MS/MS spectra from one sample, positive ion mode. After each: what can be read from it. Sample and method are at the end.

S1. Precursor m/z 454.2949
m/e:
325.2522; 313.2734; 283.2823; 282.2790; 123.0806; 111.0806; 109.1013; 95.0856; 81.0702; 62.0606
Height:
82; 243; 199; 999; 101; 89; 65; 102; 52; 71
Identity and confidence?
A weak lead: LPE 16:0, C21H44NO7P, [M+H]+. RT = 5.1 min.
Annotated peaks: m/z 62.0606 C2H8NO+; m/z 81.0702 C6H9+; m/z 95.0856 C7H11+; m/z 109.1013 C8H13+; m/z 111.0806 C7H11O+; m/z 123.0806 C8H11O+; m/z 282.2790 C18H36NO+; m/z 313.2734 C19H37O3+; m/z 325.2522 C16H38O4P+

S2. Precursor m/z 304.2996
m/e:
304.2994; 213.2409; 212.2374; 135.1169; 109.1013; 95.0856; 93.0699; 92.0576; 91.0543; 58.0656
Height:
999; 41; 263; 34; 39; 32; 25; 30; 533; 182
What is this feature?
[M]+ of C21H38N; probably Benzododecinium, CCCCCCCCCCCC[N+](C)(C)Cc1ccccc1 or a near isomer. Class: Benzene and substituted derivatives. RT = 5.1 min.
Annotated peaks: m/z 58.0656 C3H8N+; m/z 91.0543 C7H7+; m/z 93.0699 C7H9+; m/z 95.0856 C7H11+; m/z 109.1013 C8H13+; m/z 135.1169 C10H15+; m/z 212.2374 C14H30N+; m/z 304.2994 C21H38N+ (precursor)
Structure candidates for C21H38N [M]+, most likely first: 0.79 Benzododecinium, CCCCCCCCCCCC[N+](C)(C)Cc1ccccc1; 0.21 none of these

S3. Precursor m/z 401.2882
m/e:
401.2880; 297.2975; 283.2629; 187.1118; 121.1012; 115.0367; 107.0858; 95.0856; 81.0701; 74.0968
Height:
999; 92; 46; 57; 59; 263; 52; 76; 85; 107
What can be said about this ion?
Ion formula probably C20H42NaO6+. This scan alone may not settle the call. RT = 5.1 min.
Annotated peaks: m/z 81.0701 C6H9+; m/z 95.0856 C7H11+; m/z 107.0858 C8H11+; m/z 115.0367 C3H8NaO3+; m/z 121.1012 C9H13+; m/z 283.2629 C18H35O2+; m/z 401.2880 C20H42NaO6+ (precursor)

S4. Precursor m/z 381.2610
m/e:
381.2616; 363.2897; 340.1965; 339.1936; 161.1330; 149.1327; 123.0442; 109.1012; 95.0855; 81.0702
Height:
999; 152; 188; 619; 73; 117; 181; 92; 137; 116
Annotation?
Composition C20H38NaO5+; not identified further. Another ion of the same compound would help confirm this. RT = 5.1 min

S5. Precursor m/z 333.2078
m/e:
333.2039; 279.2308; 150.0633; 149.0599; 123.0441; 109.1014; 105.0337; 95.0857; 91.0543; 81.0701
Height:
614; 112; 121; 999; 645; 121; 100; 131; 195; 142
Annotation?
Low-mass fragments fit 109.1014 C8H13+, 95.0857 C7H11+, 91.0543 C7H7+, 81.0701 C6H9+. Commonly read as 91.0543 (benzyl or tropylium), though other structures fit. RT = 5.1 min

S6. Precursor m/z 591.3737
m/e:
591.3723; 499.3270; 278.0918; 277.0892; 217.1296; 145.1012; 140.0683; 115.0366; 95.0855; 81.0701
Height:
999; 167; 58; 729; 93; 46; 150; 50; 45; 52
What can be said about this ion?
Low-mass fragments fit 145.1012 C11H13+, 95.0855 C7H11+, 81.0701 C6H9+. RT = 5.1 min

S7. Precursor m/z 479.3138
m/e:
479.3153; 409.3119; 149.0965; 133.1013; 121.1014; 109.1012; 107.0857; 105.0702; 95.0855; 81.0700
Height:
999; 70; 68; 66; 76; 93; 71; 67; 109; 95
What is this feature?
Ion formula probably C29H44NaO4+. RT = 5.1 min.
Annotated peaks: m/z 81.0700 C6H9+; m/z 95.0855 C7H11+; m/z 105.0702 C8H9+; m/z 107.0857 C8H11+; m/z 109.1012 C8H13+; m/z 121.1014 C9H13+; m/z 133.1013 C10H13+; m/z 149.0965 C10H13O+; m/z 409.3119 C28H41O2+; m/z 479.3153 C29H44NaO4+ (precursor)

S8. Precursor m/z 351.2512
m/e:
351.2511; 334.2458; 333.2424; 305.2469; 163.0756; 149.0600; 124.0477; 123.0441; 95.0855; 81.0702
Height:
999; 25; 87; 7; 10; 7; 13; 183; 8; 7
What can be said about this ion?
Ion formula probably C21H35O4+. This scan alone may not settle the call. RT = 5.2 min.
Annotated peaks: m/z 95.0855 C7H11+; m/z 123.0441 C7H7O2+; m/z 163.0756 C10H11O2+; m/z 333.2424 C21H33O3+; m/z 351.2511 C21H35O4+ (precursor)

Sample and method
Sample origin: Mus musculus
Mass spectrometer: Q Exactive
Sample: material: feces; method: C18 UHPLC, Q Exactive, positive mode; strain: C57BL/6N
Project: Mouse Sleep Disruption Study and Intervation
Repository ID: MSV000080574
